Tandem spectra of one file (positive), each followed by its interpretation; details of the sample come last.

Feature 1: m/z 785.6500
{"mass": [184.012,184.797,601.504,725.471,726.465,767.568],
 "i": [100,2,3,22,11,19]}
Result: Ion formula probably C45H90N2O6P+. A better scan would help confirm this. Elutes at 21.9 min.

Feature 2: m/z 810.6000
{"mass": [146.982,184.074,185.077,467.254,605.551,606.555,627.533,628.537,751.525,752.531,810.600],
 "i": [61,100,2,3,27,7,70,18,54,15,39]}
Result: Composition C44H86NNaO8P+; not identified further. A better scan would help confirm this. Elutes at 22.0 min.
Annotated peaks: 146.982 C2H5NaO4P+ | 605.551 C39H73O4+ | 751.525 C41H77NaO8P+ (loss of C3H9N) | 810.600 C44H86NNaO8P+ precursor

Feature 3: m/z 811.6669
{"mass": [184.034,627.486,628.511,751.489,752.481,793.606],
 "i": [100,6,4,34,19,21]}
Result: Ion formula probably C45H93N2NaO6P+. A better scan would help confirm this. Elutes at 22.1 min.

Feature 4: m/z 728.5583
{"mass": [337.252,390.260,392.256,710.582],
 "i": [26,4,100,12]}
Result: Ion formula probably C41H79NO7P+. A better scan would help confirm this. Elutes at 22.1 min.
Annotated peaks: 337.252 C24H33O+ | 392.256 C19H39NO5P+

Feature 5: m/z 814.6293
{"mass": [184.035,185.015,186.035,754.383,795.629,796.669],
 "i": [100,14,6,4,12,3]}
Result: Ion formula probably C46H89NO8P+. A better scan would help confirm this. Elutes at 22.2 min.

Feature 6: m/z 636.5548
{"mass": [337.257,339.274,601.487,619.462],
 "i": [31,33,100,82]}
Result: Ion formula probably C39H74NO5+. A better scan would help confirm this. Much of the strong signal is not assigned to this ion. Elutes at 22.3 min.

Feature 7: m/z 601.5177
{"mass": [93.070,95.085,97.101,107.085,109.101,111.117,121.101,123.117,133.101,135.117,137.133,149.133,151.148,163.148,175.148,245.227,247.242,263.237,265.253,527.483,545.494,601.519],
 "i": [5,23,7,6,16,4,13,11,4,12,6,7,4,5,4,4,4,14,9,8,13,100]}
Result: Ion formula probably C39H69O4+. Elutes at 22.3 min.
Annotated peaks: 93.070 C7H9+ | 95.085 C7H11+ | 97.101 C7H13+ | 107.085 C8H11+ | 109.101 C8H13+ | 111.117 C8H15+ | 121.101 C9H13+ | 123.117 C9H15+ | 133.101 C10H13+ | 135.117 C10H15+ | 137.133 C10H17+ | 149.133 C11H17+ | 151.148 C11H19+ | 163.148 C12H19+ | 175.148 C13H19+ | 245.227 C18H29+ | 247.242 C18H31+ | 263.237 C18H31O+ | 265.253 C18H33O+ | 527.483 C36H63O2+ (loss of C3H6O2) | 545.494 C36H65O3+ (loss of C3H4O) | 601.519 C39H69O4+ precursor

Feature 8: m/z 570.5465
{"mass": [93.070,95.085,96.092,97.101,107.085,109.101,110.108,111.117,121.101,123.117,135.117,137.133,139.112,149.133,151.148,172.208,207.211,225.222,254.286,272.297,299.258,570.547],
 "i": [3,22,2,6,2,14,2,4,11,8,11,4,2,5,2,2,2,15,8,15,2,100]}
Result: Ion formula probably C35H72NO4+. A better scan would help confirm this. Elutes at 22.5 min.
Annotated peaks: 93.070 C7H9+ | 95.085 C7H11+ | 97.101 C7H13+ | 107.085 C8H11+ | 109.101 C8H13+ | 111.117 C8H15+ | 121.101 C9H13+ | 123.117 C9H15+ | 135.117 C10H15+ | 137.133 C10H17+ | 139.112 C9H15O+ | 149.133 C11H17+ | 151.148 C11H19+ | 207.211 C15H27+ | 225.222 C15H29O+ | 299.258 C18H35O3+ | 570.547 C35H72NO4+ precursor

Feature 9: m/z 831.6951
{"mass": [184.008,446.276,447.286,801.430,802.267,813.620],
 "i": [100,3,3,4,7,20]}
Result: Ion C47H96N2O7P+, likely [M+H]+ of C47H95N2O7P; structure open. A better scan would help confirm this. Elutes at 22.6 min.

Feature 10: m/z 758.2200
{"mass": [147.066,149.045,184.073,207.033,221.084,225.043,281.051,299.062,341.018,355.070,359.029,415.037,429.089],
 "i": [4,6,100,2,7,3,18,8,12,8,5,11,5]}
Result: Likely siloxane background ion. Elutes at 22.6 min.

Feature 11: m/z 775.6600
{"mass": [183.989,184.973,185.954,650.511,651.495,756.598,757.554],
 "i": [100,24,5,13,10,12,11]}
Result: Ion formula probably C44H90N2O6P+. What was isolated is the M+2 isotope of that ion. Elutes at 22.7 min.

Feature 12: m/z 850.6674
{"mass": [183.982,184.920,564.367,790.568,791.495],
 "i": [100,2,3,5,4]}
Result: Ion formula probably C50H93NO7P+. A better scan would help confirm this. Much of the strong signal is not assigned to this ion. Elutes at 22.9 min.

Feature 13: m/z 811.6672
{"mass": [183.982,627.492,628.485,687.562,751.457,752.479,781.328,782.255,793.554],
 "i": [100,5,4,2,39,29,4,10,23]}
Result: Ion formula probably C47H92N2O6P+. A better scan would help confirm this. Much of the strong signal is not assigned to this ion. Elutes at 22.9 min.

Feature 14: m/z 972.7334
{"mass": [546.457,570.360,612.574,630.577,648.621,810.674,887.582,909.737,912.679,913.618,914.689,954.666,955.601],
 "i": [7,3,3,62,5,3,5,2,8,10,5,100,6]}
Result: Ion formula probably C54H102NO13+. A better scan would help confirm this. Elutes at 22.9 min.

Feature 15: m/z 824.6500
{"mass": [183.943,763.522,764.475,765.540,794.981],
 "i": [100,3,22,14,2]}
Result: Ion formula probably C48H91NO7P+. A better scan would help confirm this. Much of the strong signal is not assigned to this ion. Elutes at 23.0 min.

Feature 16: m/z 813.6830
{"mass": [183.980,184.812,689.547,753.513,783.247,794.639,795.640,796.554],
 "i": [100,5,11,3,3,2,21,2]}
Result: [M+H]+ of SM 42:2;O2, C47H93N2O6P. A better scan would help confirm this. Elutes at 23.0 min.

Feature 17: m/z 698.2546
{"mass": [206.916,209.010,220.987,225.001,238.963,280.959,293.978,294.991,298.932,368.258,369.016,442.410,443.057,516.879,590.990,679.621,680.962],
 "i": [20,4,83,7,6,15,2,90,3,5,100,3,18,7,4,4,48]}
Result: Likely siloxane background ion. A better scan would help confirm this. Elutes at 23.0 min.

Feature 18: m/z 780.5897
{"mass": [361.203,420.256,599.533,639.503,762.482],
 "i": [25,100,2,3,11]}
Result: Composition C45H83NO7P+; not identified further. Class: Glycerophospholipids. A better scan would help confirm this. Elutes at 23.0 min.
Annotated peaks: 361.203 C24H27NO2+•

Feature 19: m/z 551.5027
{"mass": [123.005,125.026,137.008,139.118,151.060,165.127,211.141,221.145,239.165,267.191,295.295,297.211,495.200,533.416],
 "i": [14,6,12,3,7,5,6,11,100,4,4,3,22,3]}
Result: Composition C35H67O4+; not identified further. A better scan would help confirm this. Elutes at 23.0 min.

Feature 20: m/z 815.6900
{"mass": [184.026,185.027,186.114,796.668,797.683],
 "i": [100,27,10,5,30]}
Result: Ion formula probably C47H94N2O6P+. What was isolated is the M+2 isotope of that ion. Elutes at 23.1 min.

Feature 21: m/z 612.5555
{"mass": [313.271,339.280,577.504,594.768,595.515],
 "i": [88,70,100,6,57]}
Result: Composition C37H74NO5+; not identified further. Elutes at 23.1 min.

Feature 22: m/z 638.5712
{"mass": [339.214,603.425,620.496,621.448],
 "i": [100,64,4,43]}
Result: Composition C39H76NO5+; not identified further. A better scan would help confirm this. Much of the strong signal is not assigned to this ion. Elutes at 23.2 min.

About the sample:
Instrument: LTQ Velos ETD
Run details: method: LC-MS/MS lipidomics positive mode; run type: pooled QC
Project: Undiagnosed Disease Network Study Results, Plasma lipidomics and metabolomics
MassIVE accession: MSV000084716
